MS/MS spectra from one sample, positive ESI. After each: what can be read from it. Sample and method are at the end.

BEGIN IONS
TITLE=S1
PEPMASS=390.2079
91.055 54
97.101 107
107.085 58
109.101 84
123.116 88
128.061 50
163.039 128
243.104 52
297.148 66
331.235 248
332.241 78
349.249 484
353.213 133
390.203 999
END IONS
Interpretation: Best ion formula, uncertain: C23H29NNaO3+. This ion alone may not settle the call. It comes off at 566 s.

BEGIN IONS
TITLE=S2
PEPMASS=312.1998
182.070 48
184.079 40
195.080 48 C14H11O+
198.057 58
200.069 42 C12H10NO2+
201.077 36 C12H11NO2+•
212.069 112 C13H10NO2+
213.078 44 C13H11NO2+•
223.111 49 C16H15O+
226.086 78 C14H12NO2+
227.091 38
256.133 165 C16H18NO2+
270.149 125 C17H20NO2+
312.196 999 precursor
END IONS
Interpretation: Best ion formula, uncertain: C20H26NO2+. (p = 0.68). It comes off at 593 s.

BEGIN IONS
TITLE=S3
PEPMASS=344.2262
73.064 143 C4H9O+
153.068 94 C12H9+
182.111 121
196.088 101 C14H12O+•
197.059 207
209.095 131
240.233 155
255.136 412 C17H19O2+
256.137 130
295.171 482
312.195 999 C20H26NO2+
313.199 147
342.206 122
344.223 368 precursor
END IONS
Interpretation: Likely formula C21H29NO3 ([M+H]+, ion C21H30NO3+). (p = 0.87). It comes off at 598 s.

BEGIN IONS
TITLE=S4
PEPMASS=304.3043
58.065 98 C3H8N+
91.054 999 C7H7+
92.057 144
93.070 118 C7H9+
105.070 67 C8H9+
107.086 85 C8H11+
117.070 129 C9H9+
121.099 95
149.024 137
163.074 75
212.237 520 C14H30N+
213.243 80
229.197 84
289.216 102
END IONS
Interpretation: Best ion formula, uncertain: C21H38N+. Class: Benzene and substituted derivatives. (p = 0.86). It comes off at 600 s.

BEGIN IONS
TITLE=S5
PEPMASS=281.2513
55.054 675 C4H7+
67.054 513 C5H7+
69.069 623 C5H9+
81.070 883 C6H9+
83.085 597 C6H11+
95.085 791 C7H11+
97.101 753 C7H13+
105.069 564 C8H9+
107.084 610 C8H11+
111.116 432 C8H15+
119.086 460 C9H11+
134.096 999
147.116 475 C11H15+
245.226 523 C18H29+
END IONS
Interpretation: Ion formula C18H33O2+; adduct and structure open. (p = 1.00). It comes off at 620 s.

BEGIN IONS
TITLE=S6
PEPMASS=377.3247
69.070 511 C5H9+
81.071 315
129.070 143 C10H9+
142.077 255 C11H10+•
143.088 143
149.128 152
157.100 772 C12H13+
165.054 198
166.056 145
169.102 194 C13H13+
183.116 200 C14H15+
251.179 372 C19H23+
375.252 383
377.320 999 precursor
END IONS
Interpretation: Best ion formula, uncertain: C28H41+. (p = 0.50). It comes off at 588 s.
Candidates, with the chance of each: 5,6-Epoxyergosterol, CC(C)C(C)C=CC(C)C1CCC2C3=CC4OC45CC(O)CCC5(C)C3CCC21C as [M+H-2H2O]+: 30%; Cc1c2c(cc3c1CCC1(C)C3CCC1C(C)C=CC(C)C(C)C)CCC=C2 as [M+H]+: 9%; none of these: 61%

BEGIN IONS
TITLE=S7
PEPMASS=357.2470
67.054 46 C5H7+
69.070 33
81.069 134 C6H9+
93.070 28
95.085 96 C7H11+
109.101 63 C8H13+
123.116 53 C9H15+
137.132 45 C10H17+
163.039 276 C9H7O3+
165.054 999 C9H9O3+
166.058 92
245.225 74 C18H29+
263.236 104
337.274 35
END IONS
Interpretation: Likely formula C23H32O3 ([M+H]+, ion C23H33O3+). (p = 0.88). It comes off at 614 s.
Candidates for C23H32O3 [M+H]+, with the chance of each: CC(C)=CCCC(C)=CCCC(C)=CCc1c(O)cc(C)c(C=O)c1O: 9%; 1-Formylneogrifolin, CC(C)=CCCC(C)=CCCC(C)=CCc1c(C)c(C=O)cc(O)c1O: 5%; none of these: 86%

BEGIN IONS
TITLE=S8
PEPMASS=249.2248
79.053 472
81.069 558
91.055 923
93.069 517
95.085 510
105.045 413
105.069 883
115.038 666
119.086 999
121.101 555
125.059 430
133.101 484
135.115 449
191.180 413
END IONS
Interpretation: Ion formula C17H29O+; adduct and structure open. This scan alone may not settle the call. It comes off at 617 s.

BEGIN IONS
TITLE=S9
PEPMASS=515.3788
95.085 137 C7H11+
97.064 177 C6H9O+
107.084 205 C8H11+
109.100 206 C8H13+
119.083 177
125.059 297 C7H9O2+
125.095 378 C8H13O+
127.074 151 C7H11O2+
143.069 999 C7H11O3+
145.100 119 C11H13+
189.163 126 C14H21+
215.141 153
233.153 138 C15H21O2+
251.165 142 C15H23O3+
END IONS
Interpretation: Best ion formula, uncertain: C32H51O5+. (p = 0.86). It comes off at 589 s.

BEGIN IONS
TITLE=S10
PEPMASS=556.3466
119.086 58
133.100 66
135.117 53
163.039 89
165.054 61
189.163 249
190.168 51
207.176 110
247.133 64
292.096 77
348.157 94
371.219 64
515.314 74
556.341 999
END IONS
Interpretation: Small ions: 135.117 C10H15+, 119.086 C9H11+. No formula scored well. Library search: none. It comes off at 587 s.

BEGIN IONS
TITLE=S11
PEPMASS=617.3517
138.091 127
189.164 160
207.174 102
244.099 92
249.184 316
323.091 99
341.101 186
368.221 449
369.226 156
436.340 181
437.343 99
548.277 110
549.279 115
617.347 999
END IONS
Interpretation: Precursor loses C5H8 to 549.279. No formula scored well. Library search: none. It comes off at 563 s.

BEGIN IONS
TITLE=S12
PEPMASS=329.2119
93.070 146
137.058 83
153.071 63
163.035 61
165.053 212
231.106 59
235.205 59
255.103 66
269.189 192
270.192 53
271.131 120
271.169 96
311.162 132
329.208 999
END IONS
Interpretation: Precursor loses C2H4O2 to 269.189. Small ions: 93.070 C7H9+. Candidate ion formulas, none certain: C21H29O3+ (60% of fragment height). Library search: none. It comes off at 568 s.

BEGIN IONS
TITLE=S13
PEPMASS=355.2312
69.069 89 C5H9+
81.070 76 C6H9+
107.049 88 C7H7O+
109.102 85 C8H13+
135.044 162 C8H7O2+
135.116 69 C10H15+
145.028 82 C9H5O2+
163.038 999 C9H7O3+
164.042 83
165.054 595 C9H9O3+
285.148 86 C18H21O3+
297.148 132 C19H21O3+
353.212 158
355.228 290 precursor
END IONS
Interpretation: Likely formula C23H30O3 ([M+H]+, ion C23H31O3+). (p = 0.80). It comes off at 590 s.

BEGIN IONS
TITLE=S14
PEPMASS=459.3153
69.069 99 C5H9+
83.086 50 C6H11+
93.070 50 C7H9+
95.085 60 C7H11+
107.086 63 C8H11+
125.132 72 C9H17+
135.116 62 C10H15+
149.132 215 C11H17+
191.107 63 C12H15O2+
219.211 50 C16H27+
243.139 65
315.231 999 C21H31O2+
316.234 183
333.243 130 C21H33O3+
END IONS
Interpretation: Likely formula C28H42O5 ([M+H]+, ion C28H43O5+). Class: Prenol lipids. (p = 0.84). It comes off at 618 s.
Candidates for C28H42O5 [M+H]+, with the chance of each: Chaxine B, CC(C)C(C)C=CC(C)C1CCC2C(=CC(=O)OC3(C)CCC(O)CC3=O)C(=O)CCC21C: 36%; CC(C)C(C)C=CC(C)C1CCC2C(=CC(=O)OC3CCC(C)(O)C(=O)C3)C(=O)CCC21C: 13%; none of these: 51%

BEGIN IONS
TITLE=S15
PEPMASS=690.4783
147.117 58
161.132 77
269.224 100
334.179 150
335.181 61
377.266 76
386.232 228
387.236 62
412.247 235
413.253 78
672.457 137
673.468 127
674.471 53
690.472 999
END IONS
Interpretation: Precursor loses H2O to 672.457. Small ions: 161.132 C12H17+, 147.117 C11H15+. No formula scored well. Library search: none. It comes off at 613 s.

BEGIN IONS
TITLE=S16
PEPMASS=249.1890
67.054 197 C5H7+
73.028 301 C3H5O2+
79.054 381 C6H7+
91.054 611 C7H7+
93.069 197 C7H9+
95.049 191 C6H7O+
105.044 332
105.069 999 C8H9+
107.049 236 C7H7O+
117.069 347 C9H9+
119.086 296 C9H11+
128.061 167 C10H8+•
133.064 457 C9H9O+
161.132 146 C12H17+
END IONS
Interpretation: Tentatively the lipid FA 14:4 ethyl ester (C16H24O2, [M+H]+). (p = 0.51). It comes off at 560 s.

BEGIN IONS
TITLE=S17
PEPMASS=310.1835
79.053 205 C6H7+
81.070 416 C6H9+
95.084 473 C7H11+
119.088 251
135.116 219 C10H15+
137.131 202
183.068 199 C12H9NO+•
184.072 248
191.179 373
212.070 623 C13H10NO2+
213.075 212
226.086 385 C14H12NO2+
254.113 210
268.133 999 C17H18NO2+
END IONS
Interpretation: Best ion formula, uncertain: C20H24NO2+. (p = 0.59). It comes off at 576 s.

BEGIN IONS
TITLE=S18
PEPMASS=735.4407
178.049 195 C9H8NO3+
192.065 47 C10H10NO3+
216.065 241 C12H10NO3+
217.069 48
218.081 124 C12H12NO3+
232.096 111 C13H14NO3+
244.097 191 C14H14NO3+
258.110 43 C15H16NO3+
272.128 38
286.143 44 C17H20NO3+
300.158 44 C18H22NO3+
368.221 999 C23H30NO3+
369.224 244
370.227 35
END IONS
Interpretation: Best ion formula, uncertain: C46H59N2O6+. This ion alone may not settle the call. (p = 0.57). It comes off at 567 s.

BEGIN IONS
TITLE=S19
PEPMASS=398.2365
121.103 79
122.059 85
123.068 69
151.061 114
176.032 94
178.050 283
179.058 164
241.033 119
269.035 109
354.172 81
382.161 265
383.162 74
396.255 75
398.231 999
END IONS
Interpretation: Likely formula C24H31NO4 ([M+H]+, ion C24H32NO4+). It comes off at 546 s.

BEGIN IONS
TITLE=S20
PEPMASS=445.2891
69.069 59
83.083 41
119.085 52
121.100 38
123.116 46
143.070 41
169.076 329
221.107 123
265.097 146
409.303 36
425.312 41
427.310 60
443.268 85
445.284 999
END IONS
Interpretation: Small ions: 123.116 C9H15+, 69.069 C5H9+. No formula scored well. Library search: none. It comes off at 619 s.

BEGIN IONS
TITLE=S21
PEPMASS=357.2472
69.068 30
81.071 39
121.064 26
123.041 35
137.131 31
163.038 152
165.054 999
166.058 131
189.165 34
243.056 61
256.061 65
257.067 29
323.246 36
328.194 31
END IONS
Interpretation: Candidate ion formulas, none certain: C23H33O3+ (44% of fragment height). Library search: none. It comes off at 552 s.

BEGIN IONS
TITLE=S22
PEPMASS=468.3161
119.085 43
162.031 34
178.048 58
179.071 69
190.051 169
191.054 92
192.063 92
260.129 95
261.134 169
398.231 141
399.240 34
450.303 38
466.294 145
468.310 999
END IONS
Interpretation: Small ions: 119.085 C9H11+. No formula scored well. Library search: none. It comes off at 601 s.

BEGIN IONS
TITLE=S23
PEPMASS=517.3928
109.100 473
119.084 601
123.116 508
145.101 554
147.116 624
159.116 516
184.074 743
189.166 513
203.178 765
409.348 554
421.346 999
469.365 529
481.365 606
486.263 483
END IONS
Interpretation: Precursor loses 2 H2O to 481.365. Small ions: 159.116 C12H15+, 147.116 C11H15+, 145.101 C11H13+, 123.116 C9H15+, 109.100 C8H13+. No formula scored well. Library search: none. It comes off at 549 s.

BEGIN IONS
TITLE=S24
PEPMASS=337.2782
55.054 328 C4H7+
60.044 716
67.054 685 C5H7+
69.070 469 C5H9+
81.070 738 C6H9+
83.085 284 C6H11+
93.069 339 C7H9+
95.085 999 C7H11+
109.101 609 C8H13+
121.101 278 C9H13+
123.117 297 C9H15+
135.116 294 C10H15+
161.131 348 C12H17+
263.238 329 C18H31O+
END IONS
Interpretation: Tentatively the lipid MG 18:2 (C21H38O4, [M+H-H2O]+). (p = 0.56). It comes off at 605 s.

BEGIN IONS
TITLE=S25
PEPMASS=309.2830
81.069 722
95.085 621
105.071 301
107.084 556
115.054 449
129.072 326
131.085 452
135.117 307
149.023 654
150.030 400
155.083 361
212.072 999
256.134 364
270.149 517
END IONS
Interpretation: Best ion formula, uncertain: C20H37O2+. Some main peaks are unassigned, so the spectrum may be mixed. It comes off at 595 s.

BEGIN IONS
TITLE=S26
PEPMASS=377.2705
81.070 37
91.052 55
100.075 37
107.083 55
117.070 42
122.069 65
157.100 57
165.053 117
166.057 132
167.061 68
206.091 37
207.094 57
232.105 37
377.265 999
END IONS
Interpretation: Best ion formula, uncertain: C21H38NaO4+. This ion alone may not settle the call. It comes off at 606 s.

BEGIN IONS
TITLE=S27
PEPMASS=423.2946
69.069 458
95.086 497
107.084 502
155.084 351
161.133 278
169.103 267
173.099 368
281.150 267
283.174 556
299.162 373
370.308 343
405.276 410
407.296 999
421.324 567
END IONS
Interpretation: Best ion formula, uncertain: C28H39O3+. It comes off at 609 s.

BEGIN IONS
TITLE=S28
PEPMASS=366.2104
109.100 141 C8H13+
176.034 149 C9H6NO3+
178.049 985 C9H8NO3+
190.048 270 C10H8NO3+
202.050 148 C11H8NO3+
204.066 137 C11H10NO3+
216.065 999 C12H10NO3+
217.070 171
218.081 228 C12H12NO3+
230.079 160
232.096 348 C13H14NO3+
244.096 642 C14H14NO3+
258.112 127 C15H16NO3+
300.159 154 C18H22NO3+
END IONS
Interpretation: Best ion formula, uncertain: C23H28NO3+. (p = 0.58). It comes off at 575 s.

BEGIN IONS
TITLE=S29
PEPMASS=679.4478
177.163 311 C13H21+
187.147 457 C14H19+
189.163 406 C14H21+
201.163 368 C15H21+
203.179 450 C15H23+
205.158 540 C14H21O+
215.179 412 C16H23+
403.335 248
409.345 327 C29H45O+
421.346 999 C30H45O+
422.349 372
439.356 463 C30H47O2+
469.367 367 C31H49O3+
481.368 405 C32H49O3+
END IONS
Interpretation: Likely formula C38H62O10 ([M+H]+, ion C38H63O10+). (p = 0.83). It comes off at 551 s.

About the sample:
Sample origin: Stachybotrys
Instrument: Xevo G2 Q-Tof
Title: Stachybotrys at
